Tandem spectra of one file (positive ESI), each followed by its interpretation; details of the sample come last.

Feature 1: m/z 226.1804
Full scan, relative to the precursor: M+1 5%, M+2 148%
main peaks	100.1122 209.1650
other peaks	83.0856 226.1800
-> Tentative composition C13H24NO2+. Estimated probability 0.69. RT 4.0 min. CE 53.
Fragment ions: 226.1800 C13H24NO2+ precursor; 100.1122 C6H14N+; 83.0856 C6H11+

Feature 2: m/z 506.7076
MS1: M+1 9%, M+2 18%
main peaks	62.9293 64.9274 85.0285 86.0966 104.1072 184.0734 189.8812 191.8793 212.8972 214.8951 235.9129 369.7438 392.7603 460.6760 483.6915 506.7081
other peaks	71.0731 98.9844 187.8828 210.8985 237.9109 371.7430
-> Likely inorganic or metal-containing ion. Estimated probability 0.80. RT 4.1 min. CE 53.

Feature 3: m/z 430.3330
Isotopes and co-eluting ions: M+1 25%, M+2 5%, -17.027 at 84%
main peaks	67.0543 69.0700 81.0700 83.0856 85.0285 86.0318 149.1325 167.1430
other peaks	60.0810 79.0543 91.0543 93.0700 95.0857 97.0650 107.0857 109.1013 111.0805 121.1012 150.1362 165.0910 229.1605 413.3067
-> Mass differences fit NH3 to 413.3067. Small ions: 167.1430 C11H19O+, 149.1325 C11H17+, 121.1012 C9H13+, 111.0805 C7H11O+, 109.1013 C8H13+, 107.0857 C8H11+, 97.0650 C6H9O+, 95.0857 C7H11+, 93.0700 C7H9+, 91.0543 C7H7+, 85.0285 C4H5O2+, 83.0856 C6H11+, 81.0700 C6H9+, 79.0543 C6H7+, 69.0700 C5H9+, 67.0543 C5H7+, 60.0810 C3H10N+. Possible markers: 85.0285 (the acylcarnitine marker). No confident formula. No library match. RT 4.1 min. CE 53.

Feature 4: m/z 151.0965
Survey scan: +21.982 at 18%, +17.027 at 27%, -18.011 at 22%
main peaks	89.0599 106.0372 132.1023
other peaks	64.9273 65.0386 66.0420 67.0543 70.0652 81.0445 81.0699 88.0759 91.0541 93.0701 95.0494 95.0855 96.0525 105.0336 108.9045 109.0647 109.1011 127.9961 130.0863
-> Small ions: 89.0599 C4H9O2+, 88.0759 C4H10NO+, 81.0445 C4H5N2+, 70.0652 C4H8N+. Possible markers: 89.0599 (polyethylene glycol unit), 70.0652 (proline immonium). No confident formula. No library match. RT 3.9 min. CE 53.

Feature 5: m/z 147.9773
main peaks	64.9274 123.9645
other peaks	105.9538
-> Likely inorganic or metal-containing ion. Estimated probability 0.80. The spectrum may be mixed. RT 3.9 min. CE 53.

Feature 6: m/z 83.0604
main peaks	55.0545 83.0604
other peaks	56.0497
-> Likely formula C4H6N2 ([M+H]+, ion C4H7N2+). RT 3.9 min. CE 53.

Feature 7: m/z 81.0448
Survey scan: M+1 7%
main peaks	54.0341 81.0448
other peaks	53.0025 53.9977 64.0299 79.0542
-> Mass differences fit HCN to 54.0341. Small ions: 54.0341 C3H4N+. Candidate ion formulas, none certain: C4H5N2+ (score 0.75, explains 48%). If right, neutral C4H4N2, [M+H]+. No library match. RT 4.0 min. CE 53.

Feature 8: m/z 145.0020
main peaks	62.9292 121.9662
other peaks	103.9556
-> Likely inorganic or metal-containing ion. Estimated probability 0.80. The spectrum may be mixed. RT 3.9 min. CE 53.

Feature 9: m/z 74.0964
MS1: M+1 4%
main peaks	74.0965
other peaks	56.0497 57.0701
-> Ion formula C4H12N+; adduct and structure open. RT 3.9 min. CE 53.

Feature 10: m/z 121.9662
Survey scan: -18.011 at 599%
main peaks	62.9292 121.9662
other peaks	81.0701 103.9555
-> Likely inorganic or metal-containing ion. Estimated probability 0.80. RT 3.9 min. CE 53.

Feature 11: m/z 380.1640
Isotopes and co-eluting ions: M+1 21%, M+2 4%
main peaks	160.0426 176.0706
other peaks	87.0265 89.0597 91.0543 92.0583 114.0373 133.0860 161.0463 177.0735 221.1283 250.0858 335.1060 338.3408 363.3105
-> Candidate ion formulas, none certain: C18H26N3O4S+ (score 0.89, explains 86%). If right, neutral C18H25N3O4S, [M+H]+. Assuming C18H26N3O4S+: peaks explained: 335.1060 C16H19N2O4S+, 176.0706 C10H10NO2+, 160.0426 C6H10NO2S+, 114.0373 C5H8NS+, 91.0543 C7H7+, 87.0265 C4H7S+. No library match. RT 3.8 min. CE 53.

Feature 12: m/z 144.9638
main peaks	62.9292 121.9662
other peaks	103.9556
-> Likely inorganic or metal-containing ion. Estimated probability 0.80. The spectrum may be mixed. RT 3.9 min. CE 53.

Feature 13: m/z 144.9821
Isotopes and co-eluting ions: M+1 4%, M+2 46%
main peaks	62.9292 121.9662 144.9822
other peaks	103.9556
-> Likely inorganic or metal-containing ion. Estimated probability 0.80. RT 4.0 min. CE 53.

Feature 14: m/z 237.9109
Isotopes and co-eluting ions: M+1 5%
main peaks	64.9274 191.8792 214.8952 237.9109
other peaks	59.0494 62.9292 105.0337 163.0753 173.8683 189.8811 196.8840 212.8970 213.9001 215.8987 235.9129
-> Likely inorganic or metal-containing ion. Estimated probability 0.80. RT 3.9 min. CE 53.

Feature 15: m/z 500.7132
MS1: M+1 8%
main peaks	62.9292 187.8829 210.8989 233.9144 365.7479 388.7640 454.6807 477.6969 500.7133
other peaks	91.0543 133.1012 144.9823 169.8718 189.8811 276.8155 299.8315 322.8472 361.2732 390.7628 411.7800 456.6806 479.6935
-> Likely inorganic or metal-containing ion. Estimated probability 0.80. RT 4.1 min. CE 53.

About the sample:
MS platform: Thermo Q Exactive Orbitrap
Run type: pooled QC
Method: MS/MS positive mode
This injection: material: Cultured cells; chromatography: HILIC; SeQuant ZIC-pHILIC (150 x 4.2 mm, 5 um)
Study: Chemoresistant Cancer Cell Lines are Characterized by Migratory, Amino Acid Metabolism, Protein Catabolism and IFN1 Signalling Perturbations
